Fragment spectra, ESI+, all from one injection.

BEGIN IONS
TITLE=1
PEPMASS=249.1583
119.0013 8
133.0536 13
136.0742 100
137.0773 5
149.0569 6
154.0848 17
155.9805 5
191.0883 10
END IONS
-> Ion formula probably C12H22N2NaO2+. RT 1.6 min.
Assigned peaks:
154.0848: C6H13NNaO2+ (loss of C6H9N)
149.0569: C7H10NaO2+
136.0742: C6H11NNaO+

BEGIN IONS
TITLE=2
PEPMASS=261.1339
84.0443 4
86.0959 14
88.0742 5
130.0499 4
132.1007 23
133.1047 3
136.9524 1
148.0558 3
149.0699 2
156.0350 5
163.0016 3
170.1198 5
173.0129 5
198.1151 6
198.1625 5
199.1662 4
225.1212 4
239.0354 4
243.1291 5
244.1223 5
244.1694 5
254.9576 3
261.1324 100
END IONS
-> Low-mass fragments fit 86.0959 C5H12N+, 84.0443 C4H6NO+. Often a marker: 86.0959 (leucine or isoleucine immonium), 84.0443 (glutamate or glutamine fragment); isomers are possible. RT 1.5 min.

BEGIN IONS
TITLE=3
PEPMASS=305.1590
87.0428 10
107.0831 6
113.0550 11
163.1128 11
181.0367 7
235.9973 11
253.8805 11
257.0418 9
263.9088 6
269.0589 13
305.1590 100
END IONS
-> Ion formula probably C12H26NaO7+. Another ion of the same compound would help confirm this. RT 2.0 min.

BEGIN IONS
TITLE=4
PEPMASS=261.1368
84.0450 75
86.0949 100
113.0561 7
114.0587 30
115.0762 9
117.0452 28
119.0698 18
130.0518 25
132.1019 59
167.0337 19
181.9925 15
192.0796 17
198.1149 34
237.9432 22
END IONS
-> Low-mass fragments fit 132.1019 C6H14NO2+, 117.0452 C7H5N2+, 115.0762 C6H11O2+, 84.0450 C4H6NO+. Often a marker: 84.0450 (glutamate or glutamine fragment); isomers are possible. RT 1.6 min.

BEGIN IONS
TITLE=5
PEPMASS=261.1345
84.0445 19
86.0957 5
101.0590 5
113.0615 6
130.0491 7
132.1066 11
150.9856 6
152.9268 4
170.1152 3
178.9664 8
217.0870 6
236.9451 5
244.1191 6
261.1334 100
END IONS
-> Low-mass fragments fit 86.0957 C5H12N+, 84.0445 C4H6NO+. Often a marker: 86.0957 (leucine or isoleucine immonium), 84.0445 (glutamate or glutamine fragment); isomers are possible. RT 1.6 min.

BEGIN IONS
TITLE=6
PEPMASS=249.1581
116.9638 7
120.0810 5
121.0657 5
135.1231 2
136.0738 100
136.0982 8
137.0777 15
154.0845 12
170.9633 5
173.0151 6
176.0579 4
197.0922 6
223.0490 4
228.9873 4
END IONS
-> The ion is C12H22N2NaO2+. A better scan would help confirm this. RT 1.6 min.
Assigned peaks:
154.0845: C6H13NNaO2+ (loss of C6H9N)
136.0738: C6H11NNaO+
121.0657: C8H9O+
120.0810: C8H10N+

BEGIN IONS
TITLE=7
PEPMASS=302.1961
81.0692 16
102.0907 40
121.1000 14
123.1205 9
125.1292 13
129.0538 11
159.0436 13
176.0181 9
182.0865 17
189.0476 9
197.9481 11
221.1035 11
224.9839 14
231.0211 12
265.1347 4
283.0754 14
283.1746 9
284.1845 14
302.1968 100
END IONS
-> Ion formula probably C15H28NO5+. RT 1.8 min.

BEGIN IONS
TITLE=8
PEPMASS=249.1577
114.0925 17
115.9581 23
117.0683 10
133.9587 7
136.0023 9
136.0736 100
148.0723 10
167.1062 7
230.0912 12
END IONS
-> Ion formula probably C12H22N2NaO2+. RT 1.6 min.
Assigned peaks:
167.1062: C10H15O2+ (loss of C2H7N2Na)
136.0736: C6H11NNaO+

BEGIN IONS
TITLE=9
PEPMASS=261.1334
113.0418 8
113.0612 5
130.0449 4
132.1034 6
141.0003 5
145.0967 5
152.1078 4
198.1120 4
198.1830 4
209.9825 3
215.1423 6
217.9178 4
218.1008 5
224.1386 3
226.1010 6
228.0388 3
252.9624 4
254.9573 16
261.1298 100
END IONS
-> Low-mass fragments fit 152.1078 C9H14NO+, 145.0967 C6H13N2O2+. RT 1.7 min.

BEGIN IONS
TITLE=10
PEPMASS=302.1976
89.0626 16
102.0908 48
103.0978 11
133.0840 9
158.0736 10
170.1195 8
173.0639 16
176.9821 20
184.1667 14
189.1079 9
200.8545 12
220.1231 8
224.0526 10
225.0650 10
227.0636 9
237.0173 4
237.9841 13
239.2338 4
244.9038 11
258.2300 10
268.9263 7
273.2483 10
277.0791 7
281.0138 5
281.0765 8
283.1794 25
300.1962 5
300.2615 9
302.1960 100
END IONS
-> Ion formula probably C15H28NO5+. A better scan would help confirm this. RT 1.8 min.

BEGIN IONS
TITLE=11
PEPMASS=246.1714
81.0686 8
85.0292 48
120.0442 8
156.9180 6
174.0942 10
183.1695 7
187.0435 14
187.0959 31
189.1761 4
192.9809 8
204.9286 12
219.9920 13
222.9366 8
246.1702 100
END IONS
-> Ion formula probably C12H24NO4+. RT 2.0 min.

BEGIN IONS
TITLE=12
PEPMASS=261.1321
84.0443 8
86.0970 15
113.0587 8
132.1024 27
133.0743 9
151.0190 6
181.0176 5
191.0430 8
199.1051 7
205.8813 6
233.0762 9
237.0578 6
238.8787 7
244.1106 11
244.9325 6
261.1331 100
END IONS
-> Low-mass fragments fit 132.1024 C6H14NO2+, 86.0970 C5H12N+, 84.0443 C4H6NO+. Often a marker: 86.0970 (leucine or isoleucine immonium), 84.0443 (glutamate or glutamine fragment); isomers are possible. RT 1.8 min.

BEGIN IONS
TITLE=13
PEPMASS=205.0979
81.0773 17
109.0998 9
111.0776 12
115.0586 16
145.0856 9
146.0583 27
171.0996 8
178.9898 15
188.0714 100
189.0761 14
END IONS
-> The ion is C11H13N2O2+. A better scan would help confirm this. RT 1.6 min.

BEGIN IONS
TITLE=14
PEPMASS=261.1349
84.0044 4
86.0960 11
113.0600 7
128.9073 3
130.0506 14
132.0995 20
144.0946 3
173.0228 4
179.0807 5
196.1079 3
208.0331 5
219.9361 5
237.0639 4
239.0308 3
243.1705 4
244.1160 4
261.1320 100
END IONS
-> Low-mass fragments fit 113.0600 C6H9O2+, 86.0960 C5H12N+. Often a marker: 86.0960 (leucine or isoleucine immonium); isomers are possible. RT 1.6 min.

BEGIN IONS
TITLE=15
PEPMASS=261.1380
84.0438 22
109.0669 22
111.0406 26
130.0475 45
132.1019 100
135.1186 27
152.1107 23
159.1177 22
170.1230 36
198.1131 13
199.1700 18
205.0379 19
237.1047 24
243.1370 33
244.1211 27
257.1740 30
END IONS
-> Low-mass fragments fit 159.1177 C12H15+, 132.1019 C6H14NO2+, 84.0438 C4H6NO+. Often a marker: 84.0438 (glutamate or glutamine fragment); isomers are possible. RT 1.7 min.

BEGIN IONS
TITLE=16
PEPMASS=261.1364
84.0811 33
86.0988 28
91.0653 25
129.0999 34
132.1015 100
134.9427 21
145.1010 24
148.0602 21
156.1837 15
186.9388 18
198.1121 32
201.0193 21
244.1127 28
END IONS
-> Low-mass fragments fit 145.1010 C11H13+, 84.0811 C5H10N+. Often a marker: 84.0811 (lysine or pipecolate immonium); isomers are possible. RT 1.9 min.

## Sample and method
Organism or sample type: Homo sapiens
Instrument: maXis
Extract: 90% ethanol
Material: feces (swab extract)
Method: RP C18 LC-MS/MS positive, maXis qTOF
Study: AMG 500 antibiotics 09222016
